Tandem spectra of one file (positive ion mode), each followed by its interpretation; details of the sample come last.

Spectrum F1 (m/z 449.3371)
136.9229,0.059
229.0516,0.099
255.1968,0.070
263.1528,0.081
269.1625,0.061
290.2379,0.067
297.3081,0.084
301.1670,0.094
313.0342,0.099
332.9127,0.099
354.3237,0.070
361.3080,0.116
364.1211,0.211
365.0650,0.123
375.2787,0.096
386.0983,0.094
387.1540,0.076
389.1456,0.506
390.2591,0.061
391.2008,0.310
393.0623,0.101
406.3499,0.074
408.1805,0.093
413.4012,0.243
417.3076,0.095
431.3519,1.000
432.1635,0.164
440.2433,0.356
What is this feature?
Ion formula probably C26H45N2O4+. A better scan would help confirm this. Some main peaks are unassigned, so the spectrum may be mixed. Observed at 2032 s.

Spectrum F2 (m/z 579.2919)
95.0855,0.137 = C7H11+
97.1017,0.045 = C7H13+
109.1012,0.104 = C8H13+
110.1049,0.033
123.1171,0.078 = C9H15+
133.0861,0.036
235.1064,0.028
237.0200,0.028
239.2363,0.031
260.7903,0.027
284.1263,0.029
296.9517,0.023
301.1412,1.000 = C16H22NaO4+
335.9044,0.027
357.1451,0.072 = C22H22NaO3+
358.1534,0.046
371.1376,0.026
385.1796,0.072
450.1531,0.027
Which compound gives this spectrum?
Ion formula probably C32H44NaO8+. Observed at 2021 s.

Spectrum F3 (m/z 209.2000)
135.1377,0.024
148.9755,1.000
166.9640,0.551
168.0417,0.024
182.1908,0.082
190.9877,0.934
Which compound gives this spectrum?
Reads as siloxane background ion. A better scan would help confirm this. Observed at 2040 s.

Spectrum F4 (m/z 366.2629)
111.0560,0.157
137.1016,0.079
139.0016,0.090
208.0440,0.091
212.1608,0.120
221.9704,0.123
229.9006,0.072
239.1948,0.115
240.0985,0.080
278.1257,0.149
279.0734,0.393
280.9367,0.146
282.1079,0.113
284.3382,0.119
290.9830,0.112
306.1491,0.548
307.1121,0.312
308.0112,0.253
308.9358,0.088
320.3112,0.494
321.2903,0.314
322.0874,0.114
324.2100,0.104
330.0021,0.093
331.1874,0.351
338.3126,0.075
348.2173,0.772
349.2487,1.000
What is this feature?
Ion formula probably C21H36NO4+. A better scan would help confirm this. Some main peaks are unassigned, so the spectrum may be mixed. Observed at 2027 s.

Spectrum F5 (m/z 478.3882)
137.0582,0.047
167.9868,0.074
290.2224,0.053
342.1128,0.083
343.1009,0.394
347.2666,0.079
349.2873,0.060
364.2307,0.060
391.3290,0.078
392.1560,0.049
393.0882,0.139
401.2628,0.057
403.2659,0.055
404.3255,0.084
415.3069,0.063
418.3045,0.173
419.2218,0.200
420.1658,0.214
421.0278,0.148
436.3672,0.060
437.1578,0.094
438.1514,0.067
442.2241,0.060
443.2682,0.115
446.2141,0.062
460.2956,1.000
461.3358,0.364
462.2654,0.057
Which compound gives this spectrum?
Ion formula probably C29H52NO4+. Some main peaks are unassigned, so the spectrum may be mixed. Observed at 2026 s.

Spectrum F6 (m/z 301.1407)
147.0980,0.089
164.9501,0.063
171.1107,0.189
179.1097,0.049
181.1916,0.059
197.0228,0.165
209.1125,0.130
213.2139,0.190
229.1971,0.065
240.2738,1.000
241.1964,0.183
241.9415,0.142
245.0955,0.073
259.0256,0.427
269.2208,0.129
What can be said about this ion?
Ion formula probably C16H22NaO4+. A better scan would help confirm this. Some main peaks are unassigned, so the spectrum may be mixed. Observed at 2030 s.

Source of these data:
Sample origin: Homo sapiens
MS platform: LTQ Velos ETD
Material: blood plasma
Clinical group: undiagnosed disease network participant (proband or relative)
Method: LC-MS/MS lipidomics, positive mode
Data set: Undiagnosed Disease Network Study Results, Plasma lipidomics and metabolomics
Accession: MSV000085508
